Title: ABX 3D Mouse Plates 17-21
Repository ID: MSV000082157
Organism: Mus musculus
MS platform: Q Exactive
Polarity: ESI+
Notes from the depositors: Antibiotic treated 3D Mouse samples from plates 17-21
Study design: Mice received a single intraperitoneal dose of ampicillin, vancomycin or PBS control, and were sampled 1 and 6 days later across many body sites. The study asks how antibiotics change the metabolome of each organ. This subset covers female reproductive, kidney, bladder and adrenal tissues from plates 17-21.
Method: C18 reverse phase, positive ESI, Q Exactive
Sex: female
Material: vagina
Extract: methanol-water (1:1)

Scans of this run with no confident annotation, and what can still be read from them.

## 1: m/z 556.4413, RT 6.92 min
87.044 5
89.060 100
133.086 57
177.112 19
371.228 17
[M+NH4]+ of C28H58O9; probably Octaethylene glycol monododecyl ether, CCCCCCCCCCCCOCCOCCOCCOCCOCCOCCOCCOCCO or a near isomer. Likely class: Organooxygen compounds.
Peak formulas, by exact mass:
  m/z 87.044 C4H7O2+
  m/z 89.060 C4H9O2+
  m/z 133.086 C6H13O3+
  m/z 177.112 C8H17O4+
  m/z 371.228 C16H35O9+ loss of C12H27N
Structure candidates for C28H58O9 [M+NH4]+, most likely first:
  Octaethylene glycol monododecyl ether, CCCCCCCCCCCCOCCOCCOCCOCCOCCOCCOCCOCCO, p=0.75
  something else, p=0.25

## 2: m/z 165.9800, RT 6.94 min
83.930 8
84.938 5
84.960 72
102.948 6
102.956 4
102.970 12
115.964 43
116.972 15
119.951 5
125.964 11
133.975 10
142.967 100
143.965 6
Reads as inorganic or metal-containing ion.

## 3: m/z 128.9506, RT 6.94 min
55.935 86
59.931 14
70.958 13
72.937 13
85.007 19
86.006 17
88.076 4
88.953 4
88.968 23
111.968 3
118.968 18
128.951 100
Reads as inorganic or metal-containing ion.

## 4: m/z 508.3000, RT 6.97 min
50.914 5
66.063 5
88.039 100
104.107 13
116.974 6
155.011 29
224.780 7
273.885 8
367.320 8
Ion formula probably C24H47NO8P+. Likely class: Glycerophospholipids.
Peak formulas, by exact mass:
  m/z 88.039 C3H6NO2+
  m/z 104.107 C5H14NO+
  m/z 116.974 C3H2O3P+
  m/z 155.011 C3H8O5P+
  m/z 367.320 C23H43O3+ loss of CH4NO5P

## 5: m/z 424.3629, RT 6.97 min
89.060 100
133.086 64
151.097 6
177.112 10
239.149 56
[M+NH4]+ of C22H46O6; probably Laureth-5, CCCCCCCCCCCCOCCOCCOCCOCCOCCO or a near isomer. Likely class: Organooxygen compounds.
Peak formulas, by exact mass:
  m/z 151.097 C6H15O4+
  m/z 239.149 C10H23O6+ loss of C12H27N
Structure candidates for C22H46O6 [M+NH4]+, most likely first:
  Laureth-5, CCCCCCCCCCCCOCCOCCOCCOCCOCCO, p=0.49
  CCCCCCCCCCC(C)OCCOCCOCCOCCOCCO, p=0.17
  CCCCCCCCCC(CC)OCCOCCOCCOCCOCCO, p=0.09
  CCCCCCCC(CCCC)OCCOCCOCCOCCOCCO, p=0.04
  something else, p=0.21

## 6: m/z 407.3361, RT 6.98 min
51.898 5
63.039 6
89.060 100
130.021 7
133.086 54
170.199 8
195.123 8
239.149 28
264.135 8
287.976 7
[M+H]+ of C22H46O6; probably Laureth-5, CCCCCCCCCCCCOCCOCCOCCOCCOCCO or a near isomer. Likely class: Organooxygen compounds.
Peak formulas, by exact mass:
  m/z 195.123 C8H19O5+
  m/z 239.149 C10H23O6+ loss of C12H24
Structure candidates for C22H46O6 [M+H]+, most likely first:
  Laureth-5, CCCCCCCCCCCCOCCOCCOCCOCCOCCO, p=0.73
  something else, p=0.27

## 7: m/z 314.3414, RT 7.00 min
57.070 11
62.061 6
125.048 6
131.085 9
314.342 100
Ion formula probably C20H44NO+.
Peak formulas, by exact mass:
  m/z 57.070 C4H9+
  m/z 62.061 C2H8NO+
  m/z 314.342 C20H44NO+ (precursor)
Structure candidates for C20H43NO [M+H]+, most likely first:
  2-(octadecan-2-ylamino)ethanol, CCCCCCCCCCCCCCCCC(C)NCCO, p=0.22
  2-octadecoxyethanamine, CCCCCCCCCCCCCCCCCCOCCN, p=0.07
  something else, p=0.71

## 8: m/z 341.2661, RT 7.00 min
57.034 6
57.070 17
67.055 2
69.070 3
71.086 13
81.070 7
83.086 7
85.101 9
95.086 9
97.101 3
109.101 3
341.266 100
Ion formula probably C18H38NaO4+. Another ion of the same compound would help confirm this.
Peak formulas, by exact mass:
  m/z 57.034 C3H5O+
  m/z 57.070 C4H9+
  m/z 67.055 C5H7+
  m/z 69.070 C5H9+
  m/z 71.086 C5H11+
  m/z 81.070 C6H9+
  m/z 83.086 C6H11+
  m/z 85.101 C6H13+
  m/z 95.086 C7H11+
  m/z 97.101 C7H13+
  m/z 109.101 C8H13+
  m/z 341.266 C18H38NaO4+ (precursor)

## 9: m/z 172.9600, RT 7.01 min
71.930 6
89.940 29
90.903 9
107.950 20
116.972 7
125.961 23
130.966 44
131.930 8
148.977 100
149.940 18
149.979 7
Reads as inorganic or metal-containing ion.

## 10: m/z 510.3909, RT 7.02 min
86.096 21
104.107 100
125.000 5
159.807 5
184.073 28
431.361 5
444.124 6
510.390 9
Likely the lipid LPC O-18:0 (C26H56NO6P, [M+H]+).
Peak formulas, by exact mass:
  m/z 86.096 C5H12N+
  m/z 104.107 C5H14NO+
  m/z 125.000 C2H6O4P+
  m/z 184.073 C5H15NO4P+
  m/z 510.390 C26H57NO6P+ (precursor)

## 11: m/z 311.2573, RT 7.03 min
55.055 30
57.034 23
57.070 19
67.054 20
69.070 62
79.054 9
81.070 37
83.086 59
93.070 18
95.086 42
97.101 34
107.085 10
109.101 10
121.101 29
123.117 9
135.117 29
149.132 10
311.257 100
Ion C19H35O3+, likely [M+H-H2O]+ of C19H36O4; structure open. Likely class: Glycerolipids.
Peak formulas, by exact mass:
  m/z 55.055 C4H7+
  m/z 57.034 C3H5O+
  m/z 57.070 C4H9+
  m/z 67.054 C5H7+
  m/z 69.070 C5H9+
  m/z 79.054 C6H7+
  m/z 81.070 C6H9+
  m/z 83.086 C6H11+
  m/z 93.070 C7H9+
  m/z 95.086 C7H11+
  m/z 97.101 C7H13+
  m/z 107.085 C8H11+
  m/z 109.101 C8H13+
  m/z 121.101 C9H13+ loss of C10H22O3
  m/z 123.117 C9H15+ loss of C10H20O3
  m/z 135.117 C10H15+ loss of C9H20O3
  m/z 149.132 C11H17+ loss of C8H18O3
  m/z 311.257 C19H35O3+ (precursor)

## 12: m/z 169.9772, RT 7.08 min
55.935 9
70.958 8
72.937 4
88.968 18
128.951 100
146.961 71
Reads as inorganic or metal-containing ion.

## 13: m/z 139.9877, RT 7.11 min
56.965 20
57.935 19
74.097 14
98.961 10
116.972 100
Reads as inorganic or metal-containing ion.

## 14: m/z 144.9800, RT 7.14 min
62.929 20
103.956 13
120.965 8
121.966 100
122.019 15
Reads as inorganic or metal-containing ion.

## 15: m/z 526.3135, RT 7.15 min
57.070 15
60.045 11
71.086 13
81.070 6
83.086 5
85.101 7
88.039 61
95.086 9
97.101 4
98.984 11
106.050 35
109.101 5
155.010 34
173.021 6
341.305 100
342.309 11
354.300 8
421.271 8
A weak lead: LPS 18:0, C24H48NO9P, [M+H]+.
Peak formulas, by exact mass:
  m/z 57.070 C4H9+
  m/z 60.045 C2H6NO+
  m/z 71.086 C5H11+
  m/z 81.070 C6H9+
  m/z 83.086 C6H11+
  m/z 85.101 C6H13+
  m/z 88.039 C3H6NO2+
  m/z 95.086 C7H11+
  m/z 97.101 C7H13+
  m/z 98.984 H4O4P+
  m/z 106.050 C3H8NO3+
  m/z 109.101 C8H13+
  m/z 155.010 C3H8O5P+
  m/z 173.021 C3H10O6P+
  m/z 341.305 C21H41O3+ loss of C3H8NO6P
  m/z 354.300 C21H40NO3+ loss of C3H9O6P
  m/z 421.271 C21H42O6P+ loss of C3H7NO3

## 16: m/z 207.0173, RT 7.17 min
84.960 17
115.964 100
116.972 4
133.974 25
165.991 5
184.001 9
Reads as inorganic or metal-containing ion.

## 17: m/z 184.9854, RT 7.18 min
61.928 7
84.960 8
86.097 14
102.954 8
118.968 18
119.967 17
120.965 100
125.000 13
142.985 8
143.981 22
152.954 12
Reads as inorganic or metal-containing ion.

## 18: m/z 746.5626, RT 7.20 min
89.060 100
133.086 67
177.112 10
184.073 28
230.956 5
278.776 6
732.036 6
Ion formula probably C37H80NO13+. Likely class: Organooxygen compounds.
Peak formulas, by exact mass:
  m/z 89.060 C4H9O2+
  m/z 133.086 C6H13O3+
  m/z 177.112 C8H17O4+
  m/z 184.073 C9H12O4+•
Structure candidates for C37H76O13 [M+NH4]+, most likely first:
  CCCCCCCCCCCCCOCCOCCOCCOCCOCCOCCOCCOCCOCCOCCOCCOCCO, p=0.16
  CCCCCCCCCCCC(C)OCCOCCOCCOCCOCCOCCOCCOCCOCCOCCOCCOCCO (in silico), p=0.06
  something else, p=0.78

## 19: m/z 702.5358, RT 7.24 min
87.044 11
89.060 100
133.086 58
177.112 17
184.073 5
Ion formula probably C35H76NO12+.
Peak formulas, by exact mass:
  m/z 87.044 C4H7O2+
  m/z 89.060 C4H9O2+
  m/z 133.086 C6H13O3+
  m/z 177.112 C8H17O4+
Structure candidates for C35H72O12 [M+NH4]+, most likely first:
  CCCCCCCCCCCCCOCCOCCOCCOCCOCCOCCOCCOCCOCCOCCOCCO, p=0.41
  something else, p=0.59

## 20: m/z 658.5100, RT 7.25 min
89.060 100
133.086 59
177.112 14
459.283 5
Ion C33H72NO11+, likely [M+NH4]+ of C33H68O11; structure open. Likely class: Organooxygen compounds.
Peak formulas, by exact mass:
  m/z 89.060 C4H9O2+
  m/z 133.086 C6H13O3+
  m/z 177.112 C8H17O4+
Structure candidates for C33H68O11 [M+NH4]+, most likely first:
  C13-Alcohol-10-ethoxylate, CCCCCCCCCCCCCOCCOCCOCCOCCOCCOCCOCCOCCOCCOCCO, p=0.23
  CCCCCCCCCCCC(C)OCCOCCOCCOCCOCCOCCOCCOCCOCCOCCO, p=0.20
  CC(C)CCCCCCCCCCOCCOCCOCCOCCOCCOCCOCCOCCOCCOCCO, p=0.05
  something else, p=0.52

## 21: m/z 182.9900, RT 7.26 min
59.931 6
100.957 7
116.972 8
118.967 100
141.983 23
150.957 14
Reads as inorganic or metal-containing ion.

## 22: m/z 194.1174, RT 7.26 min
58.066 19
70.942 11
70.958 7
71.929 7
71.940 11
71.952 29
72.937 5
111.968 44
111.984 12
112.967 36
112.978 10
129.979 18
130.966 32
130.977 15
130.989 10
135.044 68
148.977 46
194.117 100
[M]+ of C11H16NO2; best candidate, uncertain: (4-carboxyphenyl)methyl-trimethylazanium, C[N+](C)(C)Cc1ccc(C(=O)O)cc1. Some main peaks are unassigned, so the spectrum may be mixed.

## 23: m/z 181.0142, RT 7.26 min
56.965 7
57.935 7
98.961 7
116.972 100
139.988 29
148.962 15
Reads as inorganic or metal-containing ion.

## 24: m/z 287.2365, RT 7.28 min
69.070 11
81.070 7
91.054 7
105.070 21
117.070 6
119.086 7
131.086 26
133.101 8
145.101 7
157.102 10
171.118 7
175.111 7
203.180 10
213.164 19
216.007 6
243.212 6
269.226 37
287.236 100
Ion C20H31O+, likely [M+H-H2O]+ of C20H32O2; structure open.
Peak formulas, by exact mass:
  m/z 69.070 C5H9+
  m/z 81.070 C6H9+
  m/z 91.054 C7H7+ loss of C13H24O
  m/z 105.070 C8H9+ loss of C12H22O
  m/z 117.070 C9H9+ loss of C11H22O
  m/z 119.086 C9H11+ loss of C11H20O
  m/z 131.086 C10H11+ loss of C10H20O
  m/z 133.101 C10H13+ loss of C10H18O
  m/z 145.101 C11H13+ loss of C9H18O
  m/z 157.102 C12H13+ loss of C8H18O
  m/z 175.111 C12H15O+ loss of C8H16
  m/z 203.180 C15H23+ loss of C5H8O
  m/z 213.164 C16H21+ loss of C4H10O
  m/z 269.226 C20H29+ loss of H2O
  m/z 287.236 C20H31O+ (precursor)

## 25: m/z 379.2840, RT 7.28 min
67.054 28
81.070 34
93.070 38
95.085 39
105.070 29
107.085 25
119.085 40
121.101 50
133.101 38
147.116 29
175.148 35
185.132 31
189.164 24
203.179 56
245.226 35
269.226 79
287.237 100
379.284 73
Ion C23H39O4+, likely [M+H]+ of C23H38O4; structure open. Likely class: Glycerolipids.
Peak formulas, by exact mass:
  m/z 67.054 C5H7+
  m/z 81.070 C6H9+
  m/z 93.070 C7H9+
  m/z 95.085 C7H11+
  m/z 105.070 C8H9+
  m/z 107.085 C8H11+
  m/z 119.085 C9H11+
  m/z 121.101 C9H13+
  m/z 133.101 C10H13+
  m/z 147.116 C11H15+
  m/z 175.148 C13H19+
  m/z 185.132 C14H17+ loss of C9H22O4
  m/z 189.164 C14H21+ loss of C9H18O4
  m/z 203.179 C15H23+ loss of C8H16O4
  m/z 245.226 C18H29+ loss of C5H10O4
  m/z 269.226 C20H29+ loss of C3H10O4
  m/z 287.237 C20H31O+ loss of C3H8O3
  m/z 379.284 C23H39O4+ (precursor)
